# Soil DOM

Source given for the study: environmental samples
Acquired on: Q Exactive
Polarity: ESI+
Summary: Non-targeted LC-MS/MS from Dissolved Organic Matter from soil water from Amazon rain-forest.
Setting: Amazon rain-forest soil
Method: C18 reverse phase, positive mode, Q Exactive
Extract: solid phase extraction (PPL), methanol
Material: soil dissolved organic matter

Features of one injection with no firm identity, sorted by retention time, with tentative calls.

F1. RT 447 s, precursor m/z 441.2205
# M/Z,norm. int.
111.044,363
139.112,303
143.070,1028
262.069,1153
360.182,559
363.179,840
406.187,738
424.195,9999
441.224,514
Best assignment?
Precursor loses NH3 to 424.195. Fragments with one fitting formula: 143.070 C7H11O3+.

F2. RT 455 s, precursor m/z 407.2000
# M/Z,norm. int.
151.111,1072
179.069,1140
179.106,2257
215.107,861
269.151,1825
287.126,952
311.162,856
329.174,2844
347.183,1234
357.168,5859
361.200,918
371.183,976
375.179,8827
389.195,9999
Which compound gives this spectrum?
Fragments with one fitting formula: 151.111 C10H15O+.

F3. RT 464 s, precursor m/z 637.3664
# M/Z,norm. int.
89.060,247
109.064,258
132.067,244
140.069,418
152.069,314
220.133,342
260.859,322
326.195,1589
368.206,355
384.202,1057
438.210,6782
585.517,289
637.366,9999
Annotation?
Formula candidates: C33H53N2O10+ (score 0.30, explains 83%).

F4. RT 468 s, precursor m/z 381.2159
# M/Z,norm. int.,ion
110.096,6357,C7H12N+
174.127,2917,C12H16N+
188.070,9999,C11H10NO2+
216.064,715,C12H10NO3+
228.137,326,
272.127,1712,C16H18NO3+
381.215,2250,C23H29N2O3+ (precursor)
What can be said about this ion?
Ion formula probably C23H29N2O3+.

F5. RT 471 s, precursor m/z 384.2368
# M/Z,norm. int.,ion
185.132,1548,C14H17+
187.111,1102,C13H15O+
211.111,1194,C15H15O+
213.127,4062,
229.158,864,
233.117,925,
239.142,871,C17H19O+
253.158,2215,C18H21O+
271.168,1402,C18H23O2+
281.152,2734,C19H21O2+
291.157,1105,C17H23O4+
299.163,9999,C19H23O3+
317.174,2844,C19H25O4+
331.190,1061,C20H27O4+
What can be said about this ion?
Likely formula C20H30O6 ([M+NH4]+, ion C20H34NO6+).

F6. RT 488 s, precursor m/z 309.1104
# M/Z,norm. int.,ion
263.105,9999,C18H15O2+
291.100,3449,C19H15O3+
309.110,1742,C19H17O4+ (precursor)
What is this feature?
Likely formula C19H16O4 ([M+H]+, ion C19H17O4+).
Structure candidates for C19H20O6 [M+H-2H2O]+, most likely first: CC1CC(=O)C2=C(C1)CC(O)C1(O)C2C(=O)c2cccc(O)c2C1O: 0.15; not listed: 0.85

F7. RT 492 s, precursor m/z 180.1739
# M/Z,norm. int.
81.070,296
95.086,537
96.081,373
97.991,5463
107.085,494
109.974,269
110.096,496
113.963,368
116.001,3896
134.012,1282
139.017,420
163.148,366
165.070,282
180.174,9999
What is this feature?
Composition C12H22N+; not identified further. May be an in-source fragment. Much of the strong signal is not assigned to this ion.

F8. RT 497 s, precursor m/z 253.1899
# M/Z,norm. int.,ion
84.081,470,C5H10N+
96.080,399,
98.096,4035,C6H12N+
110.096,453,C7H12N+
124.112,526,C8H14N+
125.107,517,C7H13N2+
139.123,659,C8H15N2+
140.107,685,C8H14NO+
152.143,1438,C10H18N+
166.159,827,C11H20N+
183.185,4167,C11H23N2+
211.180,4765,C12H23N2O+
225.195,9999,C13H25N2O+
253.190,6616,C14H25N2O2+ (precursor)
What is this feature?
Ion formula probably C14H25N2O2+.

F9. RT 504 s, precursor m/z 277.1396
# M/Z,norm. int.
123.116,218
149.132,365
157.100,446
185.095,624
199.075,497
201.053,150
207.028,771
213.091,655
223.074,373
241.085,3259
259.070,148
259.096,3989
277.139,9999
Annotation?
Composition C14H22NaO4+; not identified further. Another ion of the same compound would help confirm this.

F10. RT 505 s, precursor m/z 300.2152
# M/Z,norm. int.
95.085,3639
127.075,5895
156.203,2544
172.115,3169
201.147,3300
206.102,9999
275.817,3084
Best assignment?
Ion formula probably C16H30NO4+.

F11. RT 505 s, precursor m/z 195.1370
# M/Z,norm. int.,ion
89.059,3842,
95.085,6564,C7H11+
107.085,5036,C8H11+
109.101,9490,C8H13+
111.080,4813,C7H11O+
112.978,4281,
130.988,9999,
135.044,3975,
136.047,8771,
139.075,4366,C8H11O2+
149.132,7413,C11H17+
167.143,4516,C11H19O+
177.163,4479,
195.137,5333,C12H19O2+ (precursor)
What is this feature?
Composition C12H19O2+; not identified further.

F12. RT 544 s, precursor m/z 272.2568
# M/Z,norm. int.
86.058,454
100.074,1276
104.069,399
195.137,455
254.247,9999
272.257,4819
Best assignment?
Precursor loses H2O to 254.247. Formula candidates: C16H34NO2+ (score 0.91, explains 47%). Top candidate: [M+H]+ of C16H33NO2.

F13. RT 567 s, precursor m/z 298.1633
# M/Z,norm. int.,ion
147.079,677,C10H11O+
189.091,1130,
207.101,9999,C12H15O3+
216.161,321,
249.111,2544,C14H17O4+
257.114,1509,
Which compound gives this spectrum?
Ion formula probably C15H24NO5+.

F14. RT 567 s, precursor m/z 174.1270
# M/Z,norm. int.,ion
79.991,159,
118.064,187,C8H8N+
128.106,156,
132.080,1767,C9H10N+
159.103,273,C11H13N+•
174.127,9999,C12H16N+ (precursor)
What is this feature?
Tentatively 2,2,4-Trimethyl-1,2-dihydroquinoline, CC1=CC(C)(C)Nc2ccccc21 (C12H15N, [M+H]+).
Structure candidates for C12H15N [M+H]+, most likely first: 2,2,4-Trimethyl-1,2-dihydroquinoline, CC1=CC(C)(C)Nc2ccccc21: 0.65; not listed: 0.35

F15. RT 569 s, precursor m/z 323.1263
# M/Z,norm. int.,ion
263.105,9999,C18H15O2+
291.100,3427,C19H15O3+
323.126,1399,C20H19O4+ (precursor)
Annotation?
Likely formula C20H18O4 ([M+H]+, ion C20H19O4+).

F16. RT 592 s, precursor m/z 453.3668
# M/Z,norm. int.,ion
81.070,496,C6H9+
83.085,303,
95.085,487,C7H11+
119.085,347,
196.169,511,C12H22NO+
209.200,410,C13H25N2+
210.184,9999,C13H24NO+
226.180,396,
227.211,2093,C13H27N2O+
435.351,442,
Identity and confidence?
Ion formula probably C26H49N2O4+.

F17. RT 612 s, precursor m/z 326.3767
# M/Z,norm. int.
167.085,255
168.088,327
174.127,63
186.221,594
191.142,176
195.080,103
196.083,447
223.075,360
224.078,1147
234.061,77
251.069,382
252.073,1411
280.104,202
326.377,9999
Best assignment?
Ion formula probably C22H48N+.

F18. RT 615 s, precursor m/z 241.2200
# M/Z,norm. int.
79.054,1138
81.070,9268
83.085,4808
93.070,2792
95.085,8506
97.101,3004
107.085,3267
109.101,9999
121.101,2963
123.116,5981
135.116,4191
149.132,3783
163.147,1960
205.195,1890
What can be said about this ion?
Not annotated.

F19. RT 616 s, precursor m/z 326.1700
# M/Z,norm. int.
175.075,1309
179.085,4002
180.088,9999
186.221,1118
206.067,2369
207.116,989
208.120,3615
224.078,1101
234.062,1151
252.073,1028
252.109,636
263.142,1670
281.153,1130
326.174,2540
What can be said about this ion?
Formula candidates: C15H24N3O5+ (score 0.10, explains 64%).

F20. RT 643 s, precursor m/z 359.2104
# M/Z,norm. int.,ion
257.080,756,
258.087,1551,
288.125,1120,C19H16N2O+•
303.148,9999,C20H19N2O+
310.244,543,
327.158,5703,
359.212,763,C24H27N2O+ (precursor)
What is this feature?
Likely formula C24H26N2O ([M+H]+, ion C24H27N2O+). A better scan would help confirm this.

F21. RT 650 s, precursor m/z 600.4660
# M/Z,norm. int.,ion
85.101,676,C6H13+
89.059,5805,C4H9O2+
91.054,9999,C7H7+
97.101,569,C7H13+
106.065,489,
133.086,3586,C6H13O3+
166.076,663,
174.127,5117,C12H16N+
177.112,668,C8H17O4+
181.100,6591,C14H13+
346.310,1504,
347.247,559,
436.356,802,
558.062,655,
Identity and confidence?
Ion formula probably C30H66NO10+.

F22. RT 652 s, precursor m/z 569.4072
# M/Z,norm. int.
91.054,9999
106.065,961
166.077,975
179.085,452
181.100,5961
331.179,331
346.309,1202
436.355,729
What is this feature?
Formula candidates: C38H53N2O2+ (score 0.62, explains 97%). Top candidate: [M+H]+ of C38H52N2O2. Under C38H53N2O2+: fragment formulas: 436.355 C30H46NO+, 346.309 C23H40NO+, 181.100 C14H13+, 179.085 C14H11+, 106.065 C7H8N+, 91.054 C7H7+.

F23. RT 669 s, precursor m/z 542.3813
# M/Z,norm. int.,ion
145.064,6767,C10H9O+
187.075,3108,C12H11O2+
187.111,3667,C13H15O+
214.179,2959,C12H24NO2+
231.065,3457,C13H11O4+
235.095,1722,C13H15O4+
249.074,2141,C13H13O5+
263.090,4848,C14H15O5+
273.111,2035,C16H17O4+
287.126,2580,C17H19O4+
291.157,4257,C17H23O4+
319.152,9999,C18H23O5+
409.236,2695,
465.297,2311,C30H41O4+
Annotation?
Ion formula probably C33H52NO5+.

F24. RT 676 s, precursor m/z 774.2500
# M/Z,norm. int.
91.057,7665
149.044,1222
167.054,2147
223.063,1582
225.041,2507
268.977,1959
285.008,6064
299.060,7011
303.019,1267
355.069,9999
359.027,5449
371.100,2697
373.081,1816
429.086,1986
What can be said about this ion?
Likely siloxane background ion.

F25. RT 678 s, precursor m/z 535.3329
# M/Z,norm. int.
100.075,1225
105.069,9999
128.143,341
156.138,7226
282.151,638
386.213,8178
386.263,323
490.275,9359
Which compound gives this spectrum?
Precursor loses C2H7N to 490.275. Fragments with one fitting formula: 156.138 C9H18NO+, 105.069 C8H9+, 100.075 C5H10NO+. Formula candidates: C33H47N2O2S+ (score 0.13, explains 89%).

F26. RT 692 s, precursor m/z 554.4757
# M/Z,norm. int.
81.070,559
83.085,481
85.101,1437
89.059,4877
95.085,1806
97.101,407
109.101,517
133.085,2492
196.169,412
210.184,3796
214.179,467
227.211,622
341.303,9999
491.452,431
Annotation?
Fragments with one fitting formula: 133.085 C6H13O3+, 109.101 C8H13+, 95.085 C7H11+, 89.059 C4H9O2+, 85.101 C6H13+, 81.070 C6H9+. Commonly read as 133.085 (polyethylene glycol unit), 89.059 (polyethylene glycol unit), though other structures fit.

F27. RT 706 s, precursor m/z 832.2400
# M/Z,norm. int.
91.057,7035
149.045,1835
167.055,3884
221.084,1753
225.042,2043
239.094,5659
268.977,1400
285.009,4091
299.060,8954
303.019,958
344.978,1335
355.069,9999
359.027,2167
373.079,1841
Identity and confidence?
Likely siloxane background ion.

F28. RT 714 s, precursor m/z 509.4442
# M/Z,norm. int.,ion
91.054,6015,C7H7+
106.065,820,C7H8N+
120.080,833,C8H10N+
181.100,2032,C14H13+
464.387,9999,C32H50NO+
Best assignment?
Ion formula probably C34H57N2O+.
Structure candidates for C34H53NO [M+NH4]+, most likely first: CCCCCCCCCCCCCCCCCCCC(=O)N(Cc1ccccc1)Cc1ccccc1 (in silico): 0.16; not listed: 0.84

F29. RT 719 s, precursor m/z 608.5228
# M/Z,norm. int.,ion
153.054,834,C8H9O3+
181.049,539,C9H9O4+
191.105,506,C12H15O2+
209.116,9276,C12H17O3+
237.111,9999,C13H17O4+
293.173,2311,C17H25O4+
507.401,833,C31H55O5+
563.470,825,
Annotation?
Ion formula probably C37H70NO5+.
